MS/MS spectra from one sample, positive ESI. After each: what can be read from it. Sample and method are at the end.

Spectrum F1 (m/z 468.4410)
468.4411|100.0 [C29H58NO3+ precursor] 412.3795|1.5 368.3522|57.0 [C23H46NO2+] 328.3204|10.8 [C20H42NO2+] 311.2941|15.4 [C20H39O2+] 184.1697|1.2 123.1164|2.5 [C9H15+] 102.0917|3.7 [C5H12NO+] 85.0652|1.5 62.0608|7.2 [C2H8NO+]
Call: [M+H]+ of C29H57NO3; probably CCCCCCCCCCCCCCCCCC(=O)OCCN1C(C)(C)CC(O)CC1(C)C or a near isomer. Elutes at 7.7 min.
Ranked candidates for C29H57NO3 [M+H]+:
  0.71 CCCCCCCCCCCCCCCCCC(=O)OCCN1C(C)(C)CC(O)CC1(C)C
  0.29 other

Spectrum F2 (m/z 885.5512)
885.5513|14.0 [C55H73N4O6+ precursor] 857.5580|6.3 [C54H73N4O5+ (loss of CO)] 607.2548|100.0 [C35H35N4O6+] 606.2474|24.5 [C35H34N4O6+•] 579.2595|13.7 [C34H35N4O5+] 547.2338|97.2 [C33H31N4O4+]
Call: Tentatively Pheophytin-b, C=Cc1c(C)c2cc3nc(c4c5[nH]c(cc6nc(cc1[nH]2)C(C=O)=C6CC)c(C)c5C(=O)C4C(=O)OC)C(CCC(=O)OCC=C(C)CCCC(C)CCCC(C)CCCC(C)C)C3C or a related isomer (C55H72N4O6, [M+H]+). Class: Tetrapyrroles and derivatives. Elutes at 7.7 min.
Ranked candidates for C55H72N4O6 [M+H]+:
  0.67 Pheophytin-b, C=Cc1c(C)c2cc3nc(c4c5[nH]c(cc6nc(cc1[nH]2)C(C=O)=C6CC)c(C)c5C(=O)C4C(=O)OC)C(CCC(=O)OCC=C(C)CCCC(C)CCCC(C)CCCC(C)C)C3C
  0.33 other

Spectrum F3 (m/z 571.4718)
571.4719|100.0 [C37H63O4+ precursor] 135.1169|14.3 [C10H15+] 121.1014|23.4 [C9H13+] 111.1171|15.0 [C8H15+] 97.1016|37.0 [C7H13+] 95.0859|20.9 [C7H11+] 93.0703|23.3 [C7H9+] 83.0861|35.4 [C6H11+] 81.0705|22.2 [C6H9+] 79.0548|14.7 [C6H7+] 69.0706|30.8 [C5H9+] 67.0549|16.3 [C5H7+] 57.0707|15.3 [C4H9+] 55.0550|16.6 [C4H7+]
Call: Best ion formula, uncertain: C37H63O4+. Elutes at 7.7 min.

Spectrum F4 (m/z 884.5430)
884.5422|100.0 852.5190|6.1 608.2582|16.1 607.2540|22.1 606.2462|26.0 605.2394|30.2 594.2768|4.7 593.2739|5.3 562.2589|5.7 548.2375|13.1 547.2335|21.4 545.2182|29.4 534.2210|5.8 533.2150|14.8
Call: Best ion formula, uncertain: C55H71N4O6+. What was isolated is the M+1 isotope of that ion. Elutes at 7.7 min.

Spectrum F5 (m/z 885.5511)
885.5511|13.2 [C55H73N4O6+ precursor] 857.5585|5.5 [C54H73N4O5+ (loss of CO)] 607.2548|92.0 [C35H35N4O6+] 606.2472|24.2 [C35H34N4O6+•] 579.2597|13.7 [C34H35N4O5+] 547.2339|100.0 [C33H31N4O4+] 519.2411|2.0
Call: Tentatively Pheophytin-b, C=Cc1c(C)c2cc3nc(c4c5[nH]c(cc6nc(cc1[nH]2)C(C=O)=C6CC)c(C)c5C(=O)C4C(=O)OC)C(CCC(=O)OCC=C(C)CCCC(C)CCCC(C)CCCC(C)C)C3C or a related isomer (C55H72N4O6, [M+H]+). Elutes at 7.7 min.
Ranked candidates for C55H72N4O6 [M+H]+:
  0.67 Pheophytin-b, C=Cc1c(C)c2cc3nc(c4c5[nH]c(cc6nc(cc1[nH]2)C(C=O)=C6CC)c(C)c5C(=O)C4C(=O)OC)C(CCC(=O)OCC=C(C)CCCC(C)CCCC(C)CCCC(C)C)C3C
  0.33 other

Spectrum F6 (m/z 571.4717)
571.4720|100.0 [C37H63O4+ precursor] 135.1169|18.4 [C10H15+] 121.1013|26.5 [C9H13+] 111.1172|16.8 [C8H15+] 107.0859|16.2 [C8H11+] 97.1016|38.2 [C7H13+] 95.0860|23.3 [C7H11+] 93.0703|22.8 [C7H9+] 83.0861|39.1 [C6H11+] 81.0705|24.1 [C6H9+] 69.0705|33.5 [C5H9+] 67.0549|19.3 [C5H7+] 57.0707|16.9 [C4H9+] 55.0550|17.4 [C4H7+]
Call: Best ion formula, uncertain: C37H63O4+. Elutes at 7.7 min.

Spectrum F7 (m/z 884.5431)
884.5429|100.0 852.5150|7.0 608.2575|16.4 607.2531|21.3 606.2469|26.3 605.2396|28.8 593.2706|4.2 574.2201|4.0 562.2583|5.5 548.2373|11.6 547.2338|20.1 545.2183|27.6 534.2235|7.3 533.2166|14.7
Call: Best ion formula, uncertain: C55H71N4O6+. What was isolated is the M+1 isotope of that ion. Elutes at 7.7 min.

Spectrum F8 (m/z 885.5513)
885.5512|13.6 [C55H73N4O6+ precursor] 857.5584|6.0 [C54H73N4O5+ (loss of CO)] 607.2547|98.2 [C35H35N4O6+] 606.2466|25.0 [C35H34N4O6+•] 579.2601|13.0 [C34H35N4O5+] 575.2287|2.4 547.2338|100.0 [C33H31N4O4+] 519.2408|2.1
Call: Tentatively Pheophytin-b, C=Cc1c(C)c2cc3nc(c4c5[nH]c(cc6nc(cc1[nH]2)C(C=O)=C6CC)c(C)c5C(=O)C4C(=O)OC)C(CCC(=O)OCC=C(C)CCCC(C)CCCC(C)CCCC(C)C)C3C or a related isomer (C55H72N4O6, [M+H]+). Elutes at 7.7 min.
Ranked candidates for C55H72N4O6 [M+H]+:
  0.67 Pheophytin-b, C=Cc1c(C)c2cc3nc(c4c5[nH]c(cc6nc(cc1[nH]2)C(C=O)=C6CC)c(C)c5C(=O)C4C(=O)OC)C(CCC(=O)OCC=C(C)CCCC(C)CCCC(C)CCCC(C)C)C3C
  0.33 other

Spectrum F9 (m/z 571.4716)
571.4719|100.0 [C37H63O4+ precursor] 135.1168|15.3 [C10H15+] 121.1014|26.5 [C9H13+] 111.1171|15.6 [C8H15+] 97.1016|40.4 [C7H13+] 95.0859|22.5 [C7H11+] 93.0704|21.7 [C7H9+] 83.0861|37.3 [C6H11+] 81.0705|22.1 [C6H9+] 79.0548|14.3 [C6H7+] 69.0706|31.9 [C5H9+] 67.0549|16.8 [C5H7+] 57.0707|13.7 [C4H9+] 55.0550|15.6 [C4H7+]
Call: Best ion formula, uncertain: C37H63O4+. Elutes at 7.7 min.

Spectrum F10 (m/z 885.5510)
885.5520|13.2 [C55H73N4O6+ precursor] 857.5560|5.6 [C54H73N4O5+ (loss of CO)] 607.2548|100.0 [C35H35N4O6+] 606.2470|23.6 [C35H34N4O6+•] 579.2595|11.4 [C34H35N4O5+] 575.2301|2.2 547.2338|93.9 [C33H31N4O4+]
Call: Tentatively Pheophytin-b, C=Cc1c(C)c2cc3nc(c4c5[nH]c(cc6nc(cc1[nH]2)C(C=O)=C6CC)c(C)c5C(=O)C4C(=O)OC)C(CCC(=O)OCC=C(C)CCCC(C)CCCC(C)CCCC(C)C)C3C or a related isomer (C55H72N4O6, [M+H]+). Elutes at 7.8 min.
Ranked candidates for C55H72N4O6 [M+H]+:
  0.67 Pheophytin-b, C=Cc1c(C)c2cc3nc(c4c5[nH]c(cc6nc(cc1[nH]2)C(C=O)=C6CC)c(C)c5C(=O)C4C(=O)OC)C(CCC(=O)OCC=C(C)CCCC(C)CCCC(C)CCCC(C)C)C3C
  0.33 other

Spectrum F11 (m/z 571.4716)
571.4718|100.0 [C37H63O4+ precursor] 135.1169|14.1 [C10H15+] 121.1014|21.3 [C9H13+] 111.1172|14.0 [C8H15+] 107.0859|16.3 [C8H11+] 97.1016|37.4 [C7H13+] 95.0860|21.7 [C7H11+] 93.0704|21.1 [C7H9+] 83.0861|37.2 [C6H11+] 81.0705|23.4 [C6H9+] 69.0706|29.9 [C5H9+] 67.0549|17.0 [C5H7+] 57.0707|15.5 [C4H9+] 55.0550|16.6 [C4H7+]
Call: Best ion formula, uncertain: C37H63O4+. Elutes at 7.8 min.

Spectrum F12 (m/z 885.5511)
885.5518|15.0 [C55H73N4O6+ precursor] 857.5594|5.4 [C54H73N4O5+ (loss of CO)] 607.2547|100.0 [C35H35N4O6+] 606.2466|25.3 [C35H34N4O6+•] 579.2593|12.9 [C34H35N4O5+] 547.2338|99.0 [C33H31N4O4+]
Call: Tentatively Pheophytin-b, C=Cc1c(C)c2cc3nc(c4c5[nH]c(cc6nc(cc1[nH]2)C(C=O)=C6CC)c(C)c5C(=O)C4C(=O)OC)C(CCC(=O)OCC=C(C)CCCC(C)CCCC(C)CCCC(C)C)C3C or a related isomer (C55H72N4O6, [M+H]+). Class: Tetrapyrroles and derivatives. Elutes at 7.8 min.
Ranked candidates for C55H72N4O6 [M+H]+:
  0.67 Pheophytin-b, C=Cc1c(C)c2cc3nc(c4c5[nH]c(cc6nc(cc1[nH]2)C(C=O)=C6CC)c(C)c5C(=O)C4C(=O)OC)C(CCC(=O)OCC=C(C)CCCC(C)CCCC(C)CCCC(C)C)C3C
  0.33 other

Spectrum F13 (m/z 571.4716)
571.4718|100.0 [C37H63O4+ precursor] 135.1169|14.9 [C10H15+] 121.1014|24.1 [C9H13+] 111.1171|17.2 [C8H15+] 107.0858|14.9 [C8H11+] 97.1016|42.1 [C7H13+] 95.0860|22.8 [C7H11+] 93.0703|24.5 [C7H9+] 83.0861|39.9 [C6H11+] 81.0704|25.0 [C6H9+] 79.0548|15.7 [C6H7+] 69.0705|32.5 [C5H9+] 67.0549|19.4 [C5H7+] 55.0550|15.4 [C4H7+]
Call: Best ion formula, uncertain: C37H63O4+. Elutes at 7.8 min.

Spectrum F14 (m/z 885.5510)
885.5505|14.0 [C55H73N4O6+ precursor] 857.5522|5.1 607.2546|98.8 [C35H35N4O6+] 606.2469|25.2 [C35H34N4O6+•] 579.2585|13.4 [C34H35N4O5+] 575.2278|2.2 547.2337|100.0 [C33H31N4O4+]
Call: Tentatively Pheophytin-b, C=Cc1c(C)c2cc3nc(c4c5[nH]c(cc6nc(cc1[nH]2)C(C=O)=C6CC)c(C)c5C(=O)C4C(=O)OC)C(CCC(=O)OCC=C(C)CCCC(C)CCCC(C)CCCC(C)C)C3C or a related isomer (C55H72N4O6, [M+H]+). Elutes at 7.8 min.
Ranked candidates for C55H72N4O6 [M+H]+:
  0.67 Pheophytin-b, C=Cc1c(C)c2cc3nc(c4c5[nH]c(cc6nc(cc1[nH]2)C(C=O)=C6CC)c(C)c5C(=O)C4C(=O)OC)C(CCC(=O)OCC=C(C)CCCC(C)CCCC(C)CCCC(C)C)C3C
  0.33 other

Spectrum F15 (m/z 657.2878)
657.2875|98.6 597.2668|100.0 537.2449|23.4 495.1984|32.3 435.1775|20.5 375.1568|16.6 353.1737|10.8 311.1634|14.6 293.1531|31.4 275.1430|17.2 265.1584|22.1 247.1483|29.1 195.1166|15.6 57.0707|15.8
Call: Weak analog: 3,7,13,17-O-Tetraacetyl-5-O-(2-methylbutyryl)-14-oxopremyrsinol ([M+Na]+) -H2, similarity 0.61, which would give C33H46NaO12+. Mass differences fit C2H4O2 to 597.2668. Elutes at 7.8 min.

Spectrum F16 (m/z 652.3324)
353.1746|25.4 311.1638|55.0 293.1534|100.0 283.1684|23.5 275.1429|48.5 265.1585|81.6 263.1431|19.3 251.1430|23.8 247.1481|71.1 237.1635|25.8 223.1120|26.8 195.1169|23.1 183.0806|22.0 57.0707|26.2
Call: Unassigned. Elutes at 7.8 min.

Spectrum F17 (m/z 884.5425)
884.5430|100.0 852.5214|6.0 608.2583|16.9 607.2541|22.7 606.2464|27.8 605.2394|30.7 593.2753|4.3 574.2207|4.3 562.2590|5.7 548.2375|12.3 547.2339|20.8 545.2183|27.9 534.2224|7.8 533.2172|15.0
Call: Ion C55H71N4O6+, likely [M+H]+ of C55H70N4O6; structure open. What was isolated is the M+1 isotope of that ion. Elutes at 7.8 min.

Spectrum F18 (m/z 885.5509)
885.5507|13.7 [C55H73N4O6+ precursor] 857.5565|6.2 [C54H73N4O5+ (loss of CO)] 607.2547|100.0 [C35H35N4O6+] 606.2471|24.0 [C35H34N4O6+•] 579.2596|14.0 [C34H35N4O5+] 547.2338|93.3 [C33H31N4O4+]
Call: Tentatively Pheophytin-b, C=Cc1c(C)c2cc3nc(c4c5[nH]c(cc6nc(cc1[nH]2)C(C=O)=C6CC)c(C)c5C(=O)C4C(=O)OC)C(CCC(=O)OCC=C(C)CCCC(C)CCCC(C)CCCC(C)C)C3C or a related isomer (C55H72N4O6, [M+H]+). Class: Tetrapyrroles and derivatives. Elutes at 7.8 min.
Ranked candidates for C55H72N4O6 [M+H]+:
  0.67 Pheophytin-b, C=Cc1c(C)c2cc3nc(c4c5[nH]c(cc6nc(cc1[nH]2)C(C=O)=C6CC)c(C)c5C(=O)C4C(=O)OC)C(CCC(=O)OCC=C(C)CCCC(C)CCCC(C)CCCC(C)C)C3C
  0.33 other

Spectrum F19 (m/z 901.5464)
901.5468|22.0 [C55H73N4O7+ precursor] 623.2491|100.0 [C35H35N4O7+] 622.2419|26.8 [C35H34N4O7+•] 607.2566|4.8 605.2392|46.1 [C35H33N4O6+] 595.2513|2.9 591.2337|4.1 589.2448|3.4 573.2122|6.4 [C34H29N4O5+] 563.2287|72.3 [C33H31N4O5+] 547.2371|4.5 545.2188|22.2 [C33H29N4O4+] 529.2214|4.2 [C32H33O7+] 517.2228|3.1
Call: Best ion formula, uncertain: C55H73N4O7+. Elutes at 7.8 min.
Ranked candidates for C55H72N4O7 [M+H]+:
  0.50 C=CC1=C(C)C2=NC1=CC1=NC(=C(CC)C1=CO)C=c1[nH]c3c(c1C)C(=O)C(O)(C(=O)OC)C=3C1=NC(=C2)C(C)C1CCC(=O)OCC=C(C)CCCC(C)CCCC(C)CCCC(C)C
  0.50 other

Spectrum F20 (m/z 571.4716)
571.4720|100.0 [C37H63O4+ precursor] 121.1014|25.2 [C9H13+] 111.1172|16.8 [C8H15+] 107.0858|17.6 [C8H11+] 97.1016|41.6 [C7H13+] 95.0859|23.4 [C7H11+] 93.0703|24.8 [C7H9+] 83.0861|39.6 [C6H11+] 81.0705|23.1 [C6H9+] 79.0548|16.4 [C6H7+] 69.0706|34.4 [C5H9+] 67.0549|19.0 [C5H7+] 57.0707|16.1 [C4H9+] 55.0550|17.2 [C4H7+]
Call: Best ion formula, uncertain: C37H63O4+. Elutes at 7.8 min.

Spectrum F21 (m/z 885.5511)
885.5524|13.8 [C55H73N4O6+ precursor] 857.5562|5.4 [C54H73N4O5+ (loss of CO)] 607.2547|100.0 [C35H35N4O6+] 606.2467|25.8 [C35H34N4O6+•] 579.2598|14.8 [C34H35N4O5+] 547.2339|99.0 [C33H31N4O4+]
Call: Tentatively Pheophytin-b, C=Cc1c(C)c2cc3nc(c4c5[nH]c(cc6nc(cc1[nH]2)C(C=O)=C6CC)c(C)c5C(=O)C4C(=O)OC)C(CCC(=O)OCC=C(C)CCCC(C)CCCC(C)CCCC(C)C)C3C or a related isomer (C55H72N4O6, [M+H]+). Class: Tetrapyrroles and derivatives. Elutes at 7.8 min.
Ranked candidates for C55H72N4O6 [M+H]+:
  0.67 Pheophytin-b, C=Cc1c(C)c2cc3nc(c4c5[nH]c(cc6nc(cc1[nH]2)C(C=O)=C6CC)c(C)c5C(=O)C4C(=O)OC)C(CCC(=O)OCC=C(C)CCCC(C)CCCC(C)CCCC(C)C)C3C
  0.33 other

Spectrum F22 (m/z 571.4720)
571.4719|100.0 [C37H63O4+ precursor] 135.1170|14.3 [C10H15+] 121.1013|26.2 [C9H13+] 111.1171|15.3 [C8H15+] 107.0858|16.6 [C8H11+] 97.1016|37.5 [C7H13+] 95.0859|20.9 [C7H11+] 93.0704|24.6 [C7H9+] 83.0861|41.1 [C6H11+] 81.0705|24.1 [C6H9+] 69.0706|37.0 [C5H9+] 67.0549|17.0 [C5H7+] 57.0707|16.3 [C4H9+] 55.0550|14.7 [C4H7+]
Call: Best ion formula, uncertain: C37H63O4+. Elutes at 7.9 min.

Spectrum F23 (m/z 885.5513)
885.5502|14.6 [C55H73N4O6+ precursor] 857.5569|6.1 [C54H73N4O5+ (loss of CO)] 607.2546|100.0 [C35H35N4O6+] 606.2471|24.4 [C35H34N4O6+•] 593.2754|2.0 579.2604|12.6 [C34H35N4O5+] 575.2279|2.5 547.2338|93.5 [C33H31N4O4+] 519.2407|2.2
Call: Tentatively Pheophytin-b, C=Cc1c(C)c2cc3nc(c4c5[nH]c(cc6nc(cc1[nH]2)C(C=O)=C6CC)c(C)c5C(=O)C4C(=O)OC)C(CCC(=O)OCC=C(C)CCCC(C)CCCC(C)CCCC(C)C)C3C or a related isomer (C55H72N4O6, [M+H]+). Elutes at 7.9 min.
Ranked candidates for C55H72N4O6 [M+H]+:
  0.67 Pheophytin-b, C=Cc1c(C)c2cc3nc(c4c5[nH]c(cc6nc(cc1[nH]2)C(C=O)=C6CC)c(C)c5C(=O)C4C(=O)OC)C(CCC(=O)OCC=C(C)CCCC(C)CCCC(C)CCCC(C)C)C3C
  0.33 other

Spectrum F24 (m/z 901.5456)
901.5474|24.6 [C55H73N4O7+ precursor] 883.5344|4.5 [C55H71N4O6+ (loss of H2O)] 623.2494|100.0 [C35H35N4O7+] 622.2428|33.0 [C35H34N4O7+•] 607.2538|7.4 [C35H35N4O6+] 605.2393|38.6 [C35H33N4O6+] 595.2530|5.1 593.2774|6.3 573.2145|4.7 563.2284|66.1 [C33H31N4O5+] 562.2194|4.9 547.2328|4.3 [C33H31N4O4+] 545.2170|15.6 [C33H29N4O4+] 529.2250|3.7
Call: Best ion formula, uncertain: C55H73N4O7+. Elutes at 7.9 min.
Ranked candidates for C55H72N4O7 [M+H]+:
  0.50 C=CC1=C(C)C2=NC1=CC1=NC(=C(CC)C1=CO)C=c1[nH]c3c(c1C)C(=O)C(O)(C(=O)OC)C=3C1=NC(=C2)C(C)C1CCC(=O)OCC=C(C)CCCC(C)CCCC(C)CCCC(C)C
  0.50 other

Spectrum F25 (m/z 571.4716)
571.4719|100.0 [C37H63O4+ precursor] 135.1168|16.3 [C10H15+] 121.1013|24.5 [C9H13+] 111.1171|17.3 [C8H15+] 107.0858|17.6 [C8H11+] 97.1016|43.2 [C7H13+] 95.0860|27.0 [C7H11+] 93.0704|25.2 [C7H9+] 83.0861|36.8 [C6H11+] 81.0705|25.8 [C6H9+] 79.0548|16.9 [C6H7+] 69.0706|31.6 [C5H9+] 57.0707|16.9 [C4H9+] 55.0550|16.7 [C4H7+]
Call: Best ion formula, uncertain: C37H63O4+. Elutes at 7.9 min.

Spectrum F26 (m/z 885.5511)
885.5514|15.5 [C55H73N4O6+ precursor] 857.5556|5.4 [C54H73N4O5+ (loss of CO)] 607.2548|100.0 [C35H35N4O6+] 606.2473|26.3 [C35H34N4O6+•] 593.2756|2.1 579.2601|12.0 [C34H35N4O5+] 547.2338|93.4 [C33H31N4O4+] 546.2203|2.1 519.2390|2.4
Call: Tentatively Pheophytin-b, C=Cc1c(C)c2cc3nc(c4c5[nH]c(cc6nc(cc1[nH]2)C(C=O)=C6CC)c(C)c5C(=O)C4C(=O)OC)C(CCC(=O)OCC=C(C)CCCC(C)CCCC(C)CCCC(C)C)C3C or a related isomer (C55H72N4O6, [M+H]+). Elutes at 7.9 min.
Ranked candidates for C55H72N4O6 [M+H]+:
  0.67 Pheophytin-b, C=Cc1c(C)c2cc3nc(c4c5[nH]c(cc6nc(cc1[nH]2)C(C=O)=C6CC)c(C)c5C(=O)C4C(=O)OC)C(CCC(=O)OCC=C(C)CCCC(C)CCCC(C)CCCC(C)C)C3C
  0.33 other

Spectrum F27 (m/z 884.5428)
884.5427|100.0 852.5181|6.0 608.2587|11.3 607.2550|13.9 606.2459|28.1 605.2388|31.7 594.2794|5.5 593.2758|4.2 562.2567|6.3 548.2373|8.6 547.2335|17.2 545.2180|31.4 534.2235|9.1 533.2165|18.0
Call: Best ion formula, uncertain: C55H71N4O6+. What was isolated is the M+1 isotope of that ion. Elutes at 7.9 min.

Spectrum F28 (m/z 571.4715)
571.4716|100.0 [C37H63O4+ precursor] 135.1169|18.6 [C10H15+] 121.1014|23.8 [C9H13+] 111.1170|16.9 [C8H15+] 107.0859|16.7 [C8H11+] 97.1016|36.8 [C7H13+] 95.0860|23.7 [C7H11+] 93.0703|27.2 [C7H9+] 83.0861|40.7 [C6H11+] 81.0704|26.7 [C6H9+] 79.0549|16.9 [C6H7+] 69.0705|34.7 [C5H9+] 57.0707|18.7 [C4H9+] 55.0550|17.6 [C4H7+]
Call: Best ion formula, uncertain: C37H63O4+. Elutes at 7.9 min.

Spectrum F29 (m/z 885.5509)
885.5508|16.6 [C55H73N4O6+ precursor] 857.5574|6.3 [C54H73N4O5+ (loss of CO)] 607.2545|100.0 [C35H35N4O6+] 606.2463|24.0 [C35H34N4O6+•] 593.2767|2.2 579.2601|11.8 [C34H35N4O5+] 547.2337|98.9 [C33H31N4O4+] 533.2618|2.2
Call: Tentatively Pheophytin-b, C=Cc1c(C)c2cc3nc(c4c5[nH]c(cc6nc(cc1[nH]2)C(C=O)=C6CC)c(C)c5C(=O)C4C(=O)OC)C(CCC(=O)OCC=C(C)CCCC(C)CCCC(C)CCCC(C)C)C3C or a related isomer (C55H72N4O6, [M+H]+). Class: Tetrapyrroles and derivatives. Elutes at 7.9 min.
Ranked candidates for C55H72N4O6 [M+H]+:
  0.67 Pheophytin-b, C=Cc1c(C)c2cc3nc(c4c5[nH]c(cc6nc(cc1[nH]2)C(C=O)=C6CC)c(C)c5C(=O)C4C(=O)OC)C(CCC(=O)OCC=C(C)CCCC(C)CCCC(C)CCCC(C)C)C3C
  0.33 other

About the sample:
Organism or sample type: Agave tequilana
Instrument: Orbitrap Fusion
Setting: botanical garden, adult live plants
Material: leaf
Project: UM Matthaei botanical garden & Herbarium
Keywords: Plant peptides
